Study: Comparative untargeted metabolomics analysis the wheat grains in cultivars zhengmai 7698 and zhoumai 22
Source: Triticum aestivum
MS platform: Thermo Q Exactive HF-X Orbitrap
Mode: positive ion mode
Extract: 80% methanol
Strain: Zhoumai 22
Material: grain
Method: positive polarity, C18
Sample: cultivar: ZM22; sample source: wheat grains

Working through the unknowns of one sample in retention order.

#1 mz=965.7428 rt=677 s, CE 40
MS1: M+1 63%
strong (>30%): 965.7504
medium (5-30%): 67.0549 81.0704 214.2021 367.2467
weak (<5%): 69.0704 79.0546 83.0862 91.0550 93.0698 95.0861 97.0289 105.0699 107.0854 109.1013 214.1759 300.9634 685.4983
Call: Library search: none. Formula: undetermined. Small ions: 109.1013 C8H13+, 107.0854 C8H11+, 105.0699 C8H9+, 97.0289 C5H5O2+, 95.0861 C7H11+, 93.0698 C7H9+, 91.0550 C7H7+, 83.0862 C6H11+, 81.0704 C6H9+, 79.0546 C6H7+, 69.0704 C5H9+, 67.0549 C5H7+. Commonly read as 91.0550 (benzyl or tropylium), though other structures fit.

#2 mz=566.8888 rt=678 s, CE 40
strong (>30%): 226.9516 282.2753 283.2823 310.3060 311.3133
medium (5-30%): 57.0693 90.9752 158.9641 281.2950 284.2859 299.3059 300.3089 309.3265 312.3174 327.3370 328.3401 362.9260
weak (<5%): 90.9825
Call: Likely salt cluster ion: C8O8F12Na5+. A better scan would help confirm this. The spectrum may be mixed.

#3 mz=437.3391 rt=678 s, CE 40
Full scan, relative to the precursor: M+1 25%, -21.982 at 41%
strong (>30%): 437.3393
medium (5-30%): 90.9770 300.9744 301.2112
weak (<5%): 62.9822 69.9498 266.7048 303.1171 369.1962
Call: Composition C28H46NaO2+; not identified further. Another ion of the same compound would help confirm this.

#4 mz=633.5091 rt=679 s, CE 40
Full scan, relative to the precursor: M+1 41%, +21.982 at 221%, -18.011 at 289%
strong (>30%): 67.0549 [C5H7+] 79.0547 [C6H7+] 81.0704 [C6H9+] 93.0700 [C7H9+] 95.0858 [C7H11+] 109.1013 [C8H13+] 261.2217 [C18H29O+] 279.2318 [C18H31O2+] 300.9438 337.2734 353.2676
medium (5-30%): 55.0550 [C4H7+] 69.0705 [C5H9+] 83.0861 [C6H11+] 91.0548 [C7H7+] 107.0857 [C8H11+] 300.9876 615.4975
Call: Tentative composition C39H69O6+.

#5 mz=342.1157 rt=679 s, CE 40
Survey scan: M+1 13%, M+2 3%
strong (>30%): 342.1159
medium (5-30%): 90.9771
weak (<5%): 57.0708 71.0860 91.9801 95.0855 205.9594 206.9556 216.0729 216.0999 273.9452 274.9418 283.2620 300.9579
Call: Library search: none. Formula: undetermined. Small ions: 95.0855 C7H11+, 71.0860 C5H11+.

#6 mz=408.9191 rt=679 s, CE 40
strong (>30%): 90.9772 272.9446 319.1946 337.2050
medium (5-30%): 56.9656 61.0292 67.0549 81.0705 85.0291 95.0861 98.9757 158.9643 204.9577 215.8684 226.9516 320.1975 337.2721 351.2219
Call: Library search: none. Formula: undetermined. Small ions: 95.0861 C7H11+, 85.0291 C4H5O2+, 81.0705 C6H9+, 67.0549 C5H7+. The spectrum may be mixed.

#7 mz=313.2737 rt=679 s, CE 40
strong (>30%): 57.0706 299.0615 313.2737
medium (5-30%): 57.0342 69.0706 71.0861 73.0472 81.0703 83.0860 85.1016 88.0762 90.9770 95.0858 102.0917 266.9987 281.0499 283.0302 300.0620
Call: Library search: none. Formula: undetermined. Small ions: 102.0917 C5H12NO+, 95.0858 C7H11+, 88.0762 C4H10NO+, 85.1016 C6H13+, 83.0860 C6H11+, 81.0703 C6H9+, 71.0861 C5H11+, 69.0706 C5H9+, 57.0706 C4H9+, 57.0342 C3H5O+. The spectrum may be mixed.

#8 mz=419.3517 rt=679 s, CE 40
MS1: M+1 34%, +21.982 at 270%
strong (>30%): 123.0442 [C7H7O2+] 149.0597 [C9H9O2+] 419.3528 [precursor]
medium (5-30%): 57.0706 [C4H9+] 67.0549 [C5H7+] 69.0706 [C5H9+] 71.0862 [C5H11+] 81.0707 [C6H9+] 83.0860 [C6H11+] 85.1018 [C6H13+] 90.9771 95.0860 [C7H11+] 125.0599 [C7H9O2+] 149.0237 163.0756 [C10H11O2+] 177.0919 [C11H13O2+] 350.8939 401.3429 [C27H45O2+ (loss of H2O)]
Call: Tentatively 1-(3,5-dihydroxyphenyl)henicosan-2-one, CCCCCCCCCCCCCCCCCCCC(=O)Cc1cc(O)cc(O)c1 or a related isomer (C27H46O3, [M+H]+).
Possible structures for C27H46O3 [M+H]+ (probability): 1-(3,5-dihydroxyphenyl)henicosan-2-one, CCCCCCCCCCCCCCCCCCCC(=O)Cc1cc(O)cc(O)c1: 35%; something else: 65%

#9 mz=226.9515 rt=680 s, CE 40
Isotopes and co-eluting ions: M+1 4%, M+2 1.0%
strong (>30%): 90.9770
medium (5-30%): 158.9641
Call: Likely salt cluster ion: C3HO4F3Na3+.

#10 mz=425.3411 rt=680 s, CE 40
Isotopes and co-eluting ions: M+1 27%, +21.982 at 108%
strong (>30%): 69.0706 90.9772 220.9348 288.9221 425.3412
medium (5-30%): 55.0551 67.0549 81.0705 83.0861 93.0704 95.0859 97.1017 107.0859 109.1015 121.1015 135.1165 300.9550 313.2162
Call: Tentative composition C29H45O2+.

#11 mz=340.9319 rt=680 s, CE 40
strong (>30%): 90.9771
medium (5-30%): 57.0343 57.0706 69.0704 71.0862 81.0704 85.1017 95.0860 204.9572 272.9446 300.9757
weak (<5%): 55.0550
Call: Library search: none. Formula: undetermined. Small ions: 95.0860 C7H11+, 85.1017 C6H13+, 81.0704 C6H9+, 71.0862 C5H11+, 69.0704 C5H9+, 57.0706 C4H9+. The spectrum may be mixed.

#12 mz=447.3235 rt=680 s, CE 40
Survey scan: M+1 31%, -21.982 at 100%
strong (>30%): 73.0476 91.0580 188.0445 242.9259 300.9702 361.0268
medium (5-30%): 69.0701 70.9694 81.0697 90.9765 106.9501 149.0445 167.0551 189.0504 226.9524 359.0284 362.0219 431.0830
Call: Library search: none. Formula: undetermined. Small ions: 81.0697 C6H9+, 69.0701 C5H9+.

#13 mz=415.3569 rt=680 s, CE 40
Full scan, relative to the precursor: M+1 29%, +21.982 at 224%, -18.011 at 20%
strong (>30%): 119.0859 [C9H11+] 397.3466 [C28H45O+ (loss of H2O)] 415.3604 [precursor]
medium (5-30%): 57.0706 [C4H9+] 69.0704 [C5H9+] 71.0860 [C5H11+] 73.0476 81.0702 [C6H9+] 83.0859 [C6H11+] 90.9771 91.0575 95.0861 [C7H11+] 97.1014 [C7H13+] 107.0860 [C8H11+] 109.1013 [C8H13+] 133.1008 [C10H13+] 300.9758 344.9765
Call: Ion C28H47O2+, likely [M+H]+ of C28H46O2; structure open. Likely class: Steroids and steroid derivatives.
Possible structures for C28H46O2 [M+H]+ (probability): CCC(CCCC1CCC2C3C(=O)C=C4CC(O)CCC4(C)C3CCC12C)C(C)C: 4%; CC(CCCC(C)(C)C)C1CCC2C3C(=O)C=C4CC(O)CCC4(C)C3CCC12C: 4%; 5a-Campestan-3,6-dion, CC(C)C(C)CCC(C)C1CCC2C3CC(=O)C4CC(=O)CCC4(C)C3CCC12C: 3%; C=C1C(=CC=C2CCCC3(C)C2CCC3C(C)CCC(C)C(C)C)CC(O)CC1O: 3%; something else: 86%

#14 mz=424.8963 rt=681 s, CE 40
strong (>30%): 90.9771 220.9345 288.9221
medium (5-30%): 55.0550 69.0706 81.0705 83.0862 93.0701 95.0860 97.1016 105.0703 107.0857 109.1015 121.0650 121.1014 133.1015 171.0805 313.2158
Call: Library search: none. Formula: undetermined. Small ions: 133.1015 C10H13+, 121.1014 C9H13+, 121.0650 C8H9O+, 109.1015 C8H13+, 107.0857 C8H11+, 105.0703 C8H9+, 97.1016 C7H13+, 95.0860 C7H11+, 93.0701 C7H9+, 83.0862 C6H11+, 81.0705 C6H9+, 69.0706 C5H9+. The spectrum may be mixed.

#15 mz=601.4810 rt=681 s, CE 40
strong (>30%): 55.0550 [C4H7+] 67.0550 [C5H7+] 69.0706 [C5H9+] 79.0549 [C6H7+] 81.0705 [C6H9+] 93.0705 [C7H9+] 95.0860 [C7H11+] 109.1015 [C8H13+] 121.0650 [C8H9O+] 300.9561
medium (5-30%): 57.0704 [C4H9+] 83.0861 [C6H11+] 91.0544 [C7H7+] 97.1015 [C7H13+] 107.0858 [C8H11+] 121.1010 [C9H13+] 123.1171 [C9H15+] 135.1165 [C10H15+]
Call: Tentative composition C36H66NaO5+. The spectrum may be mixed.

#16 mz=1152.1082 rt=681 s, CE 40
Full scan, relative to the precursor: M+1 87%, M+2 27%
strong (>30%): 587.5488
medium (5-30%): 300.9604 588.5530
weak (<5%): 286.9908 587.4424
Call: Composition C72H144N4NaO4+; not identified further. Another ion of the same compound would help confirm this. Much of the strong signal is not assigned to this ion.

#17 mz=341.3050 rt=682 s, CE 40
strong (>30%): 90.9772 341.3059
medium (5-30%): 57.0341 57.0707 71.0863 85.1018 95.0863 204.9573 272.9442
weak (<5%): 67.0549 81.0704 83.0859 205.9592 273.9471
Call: Composition C21H41O3+; not identified further. Much of the strong signal is not assigned to this ion. The spectrum may be mixed.

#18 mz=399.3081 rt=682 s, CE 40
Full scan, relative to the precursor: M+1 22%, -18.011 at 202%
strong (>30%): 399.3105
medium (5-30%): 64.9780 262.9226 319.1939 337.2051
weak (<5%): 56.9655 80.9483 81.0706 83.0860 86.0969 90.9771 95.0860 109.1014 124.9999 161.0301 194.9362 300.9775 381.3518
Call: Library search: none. Formula: undetermined. Small ions: 109.1014 C8H13+, 95.0860 C7H11+, 86.0969 C5H12N+, 83.0860 C6H11+, 81.0706 C6H9+. Commonly read as 86.0969 (leucine or isoleucine immonium), though other structures fit.

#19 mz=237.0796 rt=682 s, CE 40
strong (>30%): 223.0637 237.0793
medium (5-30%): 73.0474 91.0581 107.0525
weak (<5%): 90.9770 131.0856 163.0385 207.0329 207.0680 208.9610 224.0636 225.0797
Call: Reads as siloxane background ion.

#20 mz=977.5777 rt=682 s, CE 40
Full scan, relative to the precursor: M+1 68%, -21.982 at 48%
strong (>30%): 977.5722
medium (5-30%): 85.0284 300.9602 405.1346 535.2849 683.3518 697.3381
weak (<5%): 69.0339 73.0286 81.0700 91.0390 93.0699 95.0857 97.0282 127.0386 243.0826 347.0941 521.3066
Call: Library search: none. Formula: undetermined. Small ions: 95.0857 C7H11+, 93.0699 C7H9+, 91.0390 C3H7O3+, 85.0284 C4H5O2+, 81.0700 C6H9+, 73.0286 C3H5O2+, 69.0339 C4H5O+.

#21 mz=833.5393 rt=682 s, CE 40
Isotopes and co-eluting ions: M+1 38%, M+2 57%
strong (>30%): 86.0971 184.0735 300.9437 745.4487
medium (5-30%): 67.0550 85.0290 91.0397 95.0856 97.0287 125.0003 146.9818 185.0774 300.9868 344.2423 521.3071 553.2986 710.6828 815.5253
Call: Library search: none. Formula: undetermined. Small ions: 97.0287 C5H5O2+, 95.0856 C7H11+, 91.0397 C3H7O3+, 86.0971 C5H12N+, 85.0290 C4H5O2+, 67.0550 C5H7+.

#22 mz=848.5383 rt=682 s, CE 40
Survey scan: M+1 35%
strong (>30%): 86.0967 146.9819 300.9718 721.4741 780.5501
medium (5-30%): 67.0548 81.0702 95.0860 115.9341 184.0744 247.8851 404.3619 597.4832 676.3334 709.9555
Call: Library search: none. Formula: undetermined. Small ions: 95.0860 C7H11+, 86.0967 C5H12N+, 81.0702 C6H9+, 67.0548 C5H7+.

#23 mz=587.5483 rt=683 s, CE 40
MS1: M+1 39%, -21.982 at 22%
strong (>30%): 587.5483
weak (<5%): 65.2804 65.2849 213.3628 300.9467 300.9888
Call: Composition C36H72N2NaO2+; not identified further. Another ion of the same compound would help confirm this.

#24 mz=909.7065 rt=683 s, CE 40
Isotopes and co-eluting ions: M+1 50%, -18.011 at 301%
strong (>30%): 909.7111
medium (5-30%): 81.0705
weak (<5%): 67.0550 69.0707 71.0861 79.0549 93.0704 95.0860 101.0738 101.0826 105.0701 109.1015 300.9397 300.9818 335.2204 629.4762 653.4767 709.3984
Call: Tentative composition C55H96NaO8+.

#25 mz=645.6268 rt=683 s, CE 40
strong (>30%): 300.9655 333.2024 334.3079 [C20H41NNaO+]
medium (5-30%): 57.0705 [C4H9+] 71.0859 [C5H11+] 81.0704 [C6H9+] 91.8754 95.0856 [C7H11+] 184.0726 289.8575 313.2712 389.2255
Call: Tentatively Icosanamide, CCCCCCCCCCCCCCCCCCCC(N)=O or a related isomer (C20H41NO, [2M+Na]+). Likely class: Fatty Acyls. Another ion of the same compound would help confirm this. The spectrum may be mixed.
